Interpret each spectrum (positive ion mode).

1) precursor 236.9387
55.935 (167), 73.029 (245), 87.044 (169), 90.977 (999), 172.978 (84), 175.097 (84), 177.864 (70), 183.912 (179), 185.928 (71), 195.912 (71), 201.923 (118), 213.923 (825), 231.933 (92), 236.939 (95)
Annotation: Likely inorganic or metal-containing ion. Eluted at 0.1 min.

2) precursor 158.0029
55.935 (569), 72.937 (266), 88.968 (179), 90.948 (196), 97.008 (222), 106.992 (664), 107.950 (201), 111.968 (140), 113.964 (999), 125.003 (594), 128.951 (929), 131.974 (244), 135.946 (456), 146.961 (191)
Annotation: Likely inorganic or metal-containing ion. Eluted at 0.2 min.

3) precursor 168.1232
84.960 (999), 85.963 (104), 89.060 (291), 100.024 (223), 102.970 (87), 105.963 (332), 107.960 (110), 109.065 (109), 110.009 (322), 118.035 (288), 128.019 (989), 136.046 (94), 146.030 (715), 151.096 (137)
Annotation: Ion formula C6H18NO4+; adduct and structure open. Much of the strong signal is not assigned to this ion. Eluted at 0.2 min.

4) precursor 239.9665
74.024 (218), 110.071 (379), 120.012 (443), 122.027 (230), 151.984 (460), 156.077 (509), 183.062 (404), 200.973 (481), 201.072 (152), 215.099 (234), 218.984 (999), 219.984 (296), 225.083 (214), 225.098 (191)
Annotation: Likely inorganic or metal-containing ion. This scan alone may not settle the call. Eluted at 0.2 min.

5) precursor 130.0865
84.044 (266, C4H6NO+ (C2H6O lost)), 84.081 (999, C5H10N+ (CH2O2 lost)), 85.084 (54), 130.087 (440, C6H12NO2+ (precursor))
Annotation: Tentatively Pipecolic acid, O=C(O)C1CCCCN1 (C6H11NO2, [M+H]+). Likely class: Carboxylic acids and derivatives. Eluted at 0.2 min.
Possible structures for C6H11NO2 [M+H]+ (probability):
- 0.70 Pipecolic acid, O=C(O)C1CCCCN1
- 0.30 other

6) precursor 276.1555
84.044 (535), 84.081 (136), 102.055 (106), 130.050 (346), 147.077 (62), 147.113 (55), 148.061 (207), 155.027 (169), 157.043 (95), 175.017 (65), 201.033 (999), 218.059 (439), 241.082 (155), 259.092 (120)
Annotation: C11H22N3O5+; most likely C11H21N3O5 as [M+H]+. No structure assigned. Much of the strong signal is not assigned to this ion. Eluted at 0.2 min.

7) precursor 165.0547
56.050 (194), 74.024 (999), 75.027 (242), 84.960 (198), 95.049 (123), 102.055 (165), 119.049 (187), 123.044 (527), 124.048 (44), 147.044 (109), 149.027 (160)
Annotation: Ion formula C9H9O3+; adduct and structure open. Much of the strong signal is not assigned to this ion. Eluted at 0.3 min.

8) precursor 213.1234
70.065 (999, C4H8N+ (C6H9NO3 lost)), 71.069 (38), 110.071 (156), 116.071 (264, C5H10NO2+ (C5H7NO lost)), 128.951 (56), 156.077 (47), 170.092 (83), 186.088 (35), 213.124 (366, C10H17N2O3+ (precursor))
Annotation: C10H17N2O3+; most likely C10H16N2O3 as [M+H]+. No structure assigned. Likely class: Carboxylic acids and derivatives. This scan alone may not settle the call. Eluted at 0.3 min.
Possible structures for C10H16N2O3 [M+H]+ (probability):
- 0.37 Pro-Pro, O=C(O)C1CCCN1C(=O)C1CCCN1
- 0.63 other

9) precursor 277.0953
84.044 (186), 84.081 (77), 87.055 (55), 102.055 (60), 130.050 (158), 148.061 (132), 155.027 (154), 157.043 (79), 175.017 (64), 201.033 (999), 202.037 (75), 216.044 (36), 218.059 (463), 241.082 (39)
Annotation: Ion formula probably C12H18KN2O3+. This ion alone may not settle the call. Eluted at 0.3 min.

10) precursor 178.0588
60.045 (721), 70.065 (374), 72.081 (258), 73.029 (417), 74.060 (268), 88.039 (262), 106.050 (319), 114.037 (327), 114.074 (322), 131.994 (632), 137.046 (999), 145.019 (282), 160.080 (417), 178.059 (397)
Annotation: Ion formula C6H9N3NaO2+; adduct and structure open. This ion alone may not settle the call. Eluted at 0.3 min.

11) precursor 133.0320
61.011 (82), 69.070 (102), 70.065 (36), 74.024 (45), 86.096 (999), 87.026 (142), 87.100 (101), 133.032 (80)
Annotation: Precursor loses CH2O2 to 87.026. Fragments with one fitting formula: 69.070 C5H9+. Eluted at 0.3 min.

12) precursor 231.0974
70.065 (283, C4H8N+ (C5H7NO5 lost)), 72.081 (226, C4H10N+ (C5H5NO5 lost)), 86.096 (909, C5H12N+ (C4H3NO5 lost)), 87.055 (337, C3H7N2O+ (C6H8O4 lost)), 88.039 (300, C3H6NO2+ (C6H9NO3 lost)), 116.071 (999, C5H10NO2+ (C4H5NO3 lost)), 127.087 (386, C6H11N2O+ (C3H4O4 lost)), 152.071 (834, C8H10NO2+ (CH5NO3 lost)), 171.076 (280, C7H11N2O3+ (C2H4O2 lost)), 173.092 (344, C7H13N2O3+ (C2H2O2 lost)), 196.061 (607, C9H10NO4+ (H2O + NH3 lost)), 198.076 (651), 215.103 (258), 231.097 (212, C9H15N2O5+ (precursor))
Annotation: [M+H]+ of C9H14N2O5; a weak lead is Aspartyl-proline, NC(CC(=O)O)C(=O)N1CCCC1C(=O)O or something close to it. Likely class: Carboxylic acids and derivatives. Eluted at 0.3 min.
Possible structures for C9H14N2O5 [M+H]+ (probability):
- 0.53 Aspartyl-proline, NC(CC(=O)O)C(=O)N1CCCC1C(=O)O
- 0.47 other

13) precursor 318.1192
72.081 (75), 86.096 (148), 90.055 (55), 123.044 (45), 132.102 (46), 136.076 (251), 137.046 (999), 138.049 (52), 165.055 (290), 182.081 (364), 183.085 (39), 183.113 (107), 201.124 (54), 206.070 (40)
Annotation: Fragments with one fitting formula: 137.046 C5H5N4O+, 136.076 C8H10NO+, 90.055 C3H8NO2+, 86.096 C5H12N+, 72.081 C4H10N+. Possible markers: 136.076 (tyrosine immonium). Eluted at 0.4 min.

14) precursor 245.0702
70.029 (129, C3H4NO+ (C5H9N3O2S lost)), 84.044 (114, C4H6NO+ (C4H7N3O2S lost)), 84.081 (109, C5H10N+ (C3H3N3O3S lost)), 86.096 (138, C5H12N+ (C3HN3O3S lost)), 88.039 (103, C3H6NO2+ (C5H7N3OS lost)), 116.028 (255, C3H6N3S+ (C5H7NO3 lost)), 116.071 (195, C5H10NO2+ (C3H3N3OS lost)), 126.012 (999, C4H4N3S+ (C4H9NO3 lost)), 144.023 (699, C4H6N3OS+ (C4H7NO2 lost)), 183.113 (124), 198.033 (194, C7H8N3O2S+ (CH5NO lost)), 227.060 (247, C8H11N4O2S+ (H2O lost)), 227.102 (100), 245.070 (245, C8H13N4O3S+ (precursor))
Annotation: C8H13N4O3S+; most likely C8H12N4O3S as [M+H]+. No structure assigned. Eluted at 0.4 min.

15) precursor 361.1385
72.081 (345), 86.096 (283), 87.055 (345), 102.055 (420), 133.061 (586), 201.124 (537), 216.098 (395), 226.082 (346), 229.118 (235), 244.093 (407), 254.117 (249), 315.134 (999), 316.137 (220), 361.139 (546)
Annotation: Precursor loses CH2O2 to 315.134. Fragments with one fitting formula: 102.055 C4H8NO2+, 87.055 C3H7N2O+, 86.096 C5H12N+, 72.081 C4H10N+. Possible markers: 86.096 (leucine or isoleucine immonium). Candidate ion formulas, none certain: C17H18N6NaO2+, score 0.10. Eluted at 0.4 min.

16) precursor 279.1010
70.065 (207, C4H8N+), 84.044 (617, C4H6NO+ (C6H13NO4S lost)), 86.097 (148, C5H12N+ (C5H7NO5S lost)), 102.055 (173, C4H8NO2+ (C6H11NO3S lost)), 104.053 (203, C4H10NS+ (C6H9NO5 lost)), 115.087 (134, C5H11N2O+ (C5H8O4S lost)), 120.081 (963, C8H10N+ (C2H9NO5S lost)), 133.032 (222, C5H9O2S+ (C5H10N2O3 lost)), 133.061 (278, C4H9N2O3+ (C6H10O2S lost)), 150.058 (957, C5H12NO2S+ (C5H7NO3 lost)), 167.081 (999, C8H11N2O2+ (C2H8O3S lost)), 213.087 (684, C9H13N2O4+ (CH6OS lost)), 215.085 (134, C9H15N2O2S+ (CH2O2 + H2O lost)), 261.090 (631, C10H17N2O4S+ (H2O lost))
Annotation: [M+H]+ of C10H18N2O5S; a weak lead is Glu-Met, CSCCC(NC(=O)C(N)CCC(=O)O)C(=O)O or something close to it. Likely class: Carboxylic acids and derivatives. Eluted at 0.4 min.
Possible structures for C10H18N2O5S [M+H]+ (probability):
- 0.55 Glu-Met, CSCCC(NC(=O)C(N)CCC(=O)O)C(=O)O
- 0.45 other

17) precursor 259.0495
72.081 (109), 84.045 (271, C4H6NO+ (C4H5N3O3S lost)), 84.081 (384, C5H10N+ (C3HN3O4S lost)), 86.096 (280), 104.107 (639), 115.087 (148, C5H11N2O+ (C3N2O3S lost)), 116.028 (288, C3H6N3S+ (C5H5NO4 lost)), 126.012 (999, C4H4N3S+ (C4H7NO4 lost)), 129.102 (99), 143.082 (121, C6H11N2O2+ (C2N2O2S lost)), 144.023 (859, C4H6N3OS+ (C4H5NO3 lost)), 146.027 (128), 201.033 (192, C7H9N2O3S+ (CH2N2O lost)), 259.049 (435, C8H11N4O4S+ (precursor))
Annotation: Ion formula probably C8H11N4O4S+. The call may need more than this one scan. Eluted at 0.4 min.
Possible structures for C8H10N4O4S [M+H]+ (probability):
- 0.13 CON=C(C(=O)NCC(=O)O)c1csc(N)n1 (in silico)
- 0.03 Nc1nc(C(C=O)=NOCC(N)C(=O)O)cs1
- 0.84 other

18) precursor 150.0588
56.050 (960, C3H6N+ (C2H6O2S lost)), 61.011 (283, C2H5S+ (C3H7NO2 lost)), 82.014 (179), 86.993 (141), 89.060 (160, C4H9O2+ (CH3NS lost)), 100.024 (400), 102.055 (290, C4H8NO2+ (CH4S lost)), 104.053 (999, C4H10NS+ (CH2O2 lost)), 105.003 (131), 105.963 (136), 110.009 (298), 128.019 (910), 133.032 (780, C5H9O2S+ (NH3 lost)), 150.058 (112, C5H12NO2S+ (precursor))
Annotation: Likely Methionine, CSCCC(N)C(=O)O (C5H11NO2S, [M+H]+). Eluted at 0.4 min.
Possible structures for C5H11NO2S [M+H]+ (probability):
- 0.77 Methionine, CSCCC(N)C(=O)O
- 0.23 other

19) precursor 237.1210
72.081 (285, C4H10N+ (C6H8NNaO3 lost)), 84.081 (69, C5H10N+ (C5H8NNaO3 lost)), 89.060 (64, C4H9O2+ (C6H9N2NaO lost)), 119.049 (56, C8H7O+ (C2H11N2NaO2 lost)), 123.044 (53, C7H7O2+ (C3H11N2NaO lost)), 129.102 (114, C6H13N2O+ (C4H5NaO2 lost)), 136.076 (999, C8H10NO+ (C2H8NNaO2 lost)), 138.053 (179, C5H9NNaO2+ (C5H9NO lost)), 140.068 (231, C5H11NNaO2+ (C5H7NO lost)), 146.060 (91, C9H8NO+ (CH10NNaO2 lost)), 165.055 (493), 182.081 (639, C9H12NO3+ (CH6NNa lost)), 193.098 (423), 237.121 (341, C10H18N2NaO3+ (precursor))
Annotation: C10H18N2NaO3+; most likely C10H18N2O3 as [M+Na]+. No structure assigned. Likely class: Carboxylic acids and derivatives. This ion alone may not settle the call. Eluted at 0.5 min.

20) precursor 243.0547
70.065 (65, C4H8N+ (C4H3N3O3S lost)), 84.081 (117, C5H10N+ (C3HN3O3S lost)), 86.024 (63, C3H4NO2+ (C5H7N3OS lost)), 86.097 (49), 99.001 (42, C3H3N2S+ (C5H8N2O3 lost)), 102.037 (83, C4H8NS+ (C4H3N3O3 lost)), 116.028 (301, C3H6N3S+ (C5H5NO3 lost)), 116.071 (102, C5H10NO2+ (C3HN3OS lost)), 125.005 (69), 126.012 (999, C4H4N3S+ (C4H7NO3 lost)), 127.016 (37), 144.023 (917, C4H6N3OS+ (C4H5NO2 lost)), 156.023 (41, C5H6N3OS+ (C3H5NO2 lost)), 243.055 (294, C8H11N4O3S+ (precursor))
Annotation: Tentatively CON=C(C(=O)NCC=O)c1csc(N)n1 (C8H10N4O3S, [M+H]+). Likely class: Azoles. Eluted at 0.5 min.
Possible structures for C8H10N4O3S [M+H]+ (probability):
- 0.59 CON=C(C(=O)NCC=O)c1csc(N)n1
- 0.41 other

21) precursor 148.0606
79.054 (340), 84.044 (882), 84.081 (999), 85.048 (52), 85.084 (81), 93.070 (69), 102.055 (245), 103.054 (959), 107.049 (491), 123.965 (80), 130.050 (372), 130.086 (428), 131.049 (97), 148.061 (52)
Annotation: Ion formula C5H10NO4+; adduct and structure open. Eluted at 0.5 min.

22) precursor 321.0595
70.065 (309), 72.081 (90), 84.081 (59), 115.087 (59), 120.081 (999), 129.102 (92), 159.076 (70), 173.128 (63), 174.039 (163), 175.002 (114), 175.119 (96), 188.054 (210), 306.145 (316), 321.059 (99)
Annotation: Precursor loses C6H10O4 to 175.002. Fragments with one fitting formula: 159.076 C6H11N2O3+, 129.102 C6H13N2O+, 120.081 C8H10N+, 115.087 C5H11N2O+, 84.081 C5H10N+, 72.081 C4H10N+, 70.065 C4H8N+. Possible markers: 120.081 (phenylalanine immonium), 70.065 (proline immonium). Eluted at 0.5 min.

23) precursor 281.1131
84.044 (39), 120.081 (999, C8H10N+ (C5H7NO5 lost)), 121.084 (86), 137.046 (215), 150.077 (44), 151.048 (70), 151.062 (76), 152.032 (63), 152.068 (51), 169.058 (118), 218.039 (40), 236.050 (127), 254.060 (159), 281.112 (47, C13H17N2O5+ (precursor))
Annotation: [M+H]+ of C13H16N2O5; a weak lead is H-phe-asp-oh, NC(Cc1ccccc1)C(=O)NC(CC(=O)O)C(=O)O or something close to it. Likely class: Carboxylic acids and derivatives. Eluted at 0.5 min.
Possible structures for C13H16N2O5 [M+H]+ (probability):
- 0.51 H-phe-asp-oh, NC(Cc1ccccc1)C(=O)NC(CC(=O)O)C(=O)O
- 0.05 Asp-Phe, NC(CC(=O)O)C(=O)NC(Cc1ccccc1)C(=O)O
- 0.44 other

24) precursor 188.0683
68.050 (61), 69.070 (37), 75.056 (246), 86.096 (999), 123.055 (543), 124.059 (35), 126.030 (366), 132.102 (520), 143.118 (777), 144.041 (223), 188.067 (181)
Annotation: Fragments with one fitting formula: 123.055 C6H7N2O+, 75.056 C2H7N2O+, 68.050 C4H6N+. Eluted at 0.5 min.

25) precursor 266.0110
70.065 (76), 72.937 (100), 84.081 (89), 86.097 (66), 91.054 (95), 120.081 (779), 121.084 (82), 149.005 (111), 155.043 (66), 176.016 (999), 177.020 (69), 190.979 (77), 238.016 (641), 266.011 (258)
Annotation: Reads as iron adduct ion (FeC10H12NO4+). Eluted at 0.6 min.

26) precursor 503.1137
70.065 (70, C4H8N+ pyrrolinium (proline/pyrrolidine immonium)), 86.096 (96, C5H12N+), 147.994 (78, C4H3N3NaS+), 203.000 (82), 215.036 (154), 216.044 (89), 234.018 (116), 266.047 (165), 315.022 (78, C10H11N4O4S2+ (C9H13N2NaO lost)), 330.045 (164), 343.017 (445, C11H11N4O5S2+ (C8H13N2Na lost)), 346.040 (370, C12H13N5NaO2S2+ (C7H11NO3 lost)), 374.035 (999, C13H13N5NaO3S2+ (C6H11NO2 lost)), 375.038 (138)
Annotation: Likely Cefepime, CON=C(C(=O)NC1C(=O)N2C(C(=O)[O-])=C(C[N+]3(C)CCCC3)CSC12)c1csc(N)n1 (C19H24N6O5S2, [M+Na]+). Eluted at 0.6 min.
Possible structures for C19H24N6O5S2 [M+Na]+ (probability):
- 0.80 Cefepime, CON=C(C(=O)NC1C(=O)N2C(C(=O)[O-])=C(C[N+]3(C)CCCC3)CSC12)c1csc(N)n1
- 0.20 other

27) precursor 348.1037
71.013 (46, C3H3O2+), 73.029 (96, C3H5O2+), 85.028 (159, C4H5O2+), 86.096 (162, C5H12N+), 113.023 (94, C5H5O3+), 126.079 (325), 128.046 (280, C4H6N3O2+), 131.034 (41, C5H7O4+), 141.018 (116, C6H5O4+), 172.072 (999, C6H10N3O3+ (C6H8O6 lost)), 173.075 (56), 201.124 (384, C9H17N2O3+ (C3HNO6 lost)), 229.118 (54, C10H17N2O4+ (C2HNO5 lost)), 348.104 (204, C12H18N3O9+ (precursor))
Annotation: Likely Cc1ncc([N+](=O)[O-])n1CCOC1OC(C(=O)O)C(O)C(O)C1O or a close isomer (C12H17N3O9, [M+H]+). Likely class: Organooxygen compounds. Eluted at 0.6 min.
Possible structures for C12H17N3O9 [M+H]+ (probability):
- 0.76 Cc1ncc([N+](=O)[O-])n1CCOC1OC(C(=O)O)C(O)C(O)C1O
- 0.24 other

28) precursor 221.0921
90.055 (74, C3H8NO2+ (C8H5NO lost)), 90.977 (36), 120.081 (230, C8H10N+ (C3H3NO3 lost)), 130.065 (168, C9H8N+ (C2H5NO3 lost)), 132.045 (66, C8H6NO+ (C3H7NO2 lost)), 157.076 (67, C10H9N2+ (CH2O2 + H2O lost)), 158.060 (307, C10H8NO+ (CH5NO2 lost)), 159.063 (35), 175.087 (999, C10H11N2O+ (CH2O2 lost)), 176.090 (111), 204.066 (53, C11H10NO3+ (NH3 lost)), 221.092 (257, C11H13N2O3+ (precursor))
Annotation: Tentatively Oxindolylalanine, NC(CC1C(=O)Nc2ccccc21)C(=O)O (C11H12N2O3, [M+H]+). Eluted at 0.6 min.
Possible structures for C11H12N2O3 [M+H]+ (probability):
- 0.52 Oxindolylalanine, NC(CC1C(=O)Nc2ccccc21)C(=O)O
- 0.04 2-(3-amino-2-oxo-3,4-dihydro-1H-quinolin-4-yl)acetic acid, NC1C(=O)Nc2ccccc2C1CC(=O)O
- 0.44 other

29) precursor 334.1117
60.045 (32), 86.096 (166, C5H12N+), 130.050 (37), 132.102 (90, C6H14NO2+), 156.077 (30), 172.072 (37), 173.129 (49), 175.071 (88, C6H11N2O4+ (C6H6N3NaO lost)), 202.070 (999, C7H9N5NaO+ (C5H8O4 lost)), 203.065 (62), 203.075 (61), 334.112 (325, C12H17N5NaO5+ (precursor))
Annotation: [M+Na]+ of C12H17N5O5; a weak lead is N2,N2-Dimethylguanosine, CN(C)c1nc2c(ncn2C2OC(CO)C(O)C2O)c(=O)[nH]1 or something close to it. This scan alone may not settle the call. Eluted at 0.7 min.
Possible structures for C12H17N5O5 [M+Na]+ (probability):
- 0.28 N2,N2-Dimethylguanosine, CN(C)c1nc2c(ncn2C2OC(CO)C(O)C2O)c(=O)[nH]1
- 0.72 other

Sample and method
Species: Homo sapiens
Acquired on: Q Exactive
Study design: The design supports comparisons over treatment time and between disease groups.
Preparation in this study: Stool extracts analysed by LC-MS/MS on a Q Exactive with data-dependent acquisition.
Clinical group: inflammatory bowel disease
Material: feces
Time: week 2
Title: Untargeted Metabolomics Samples UCSD
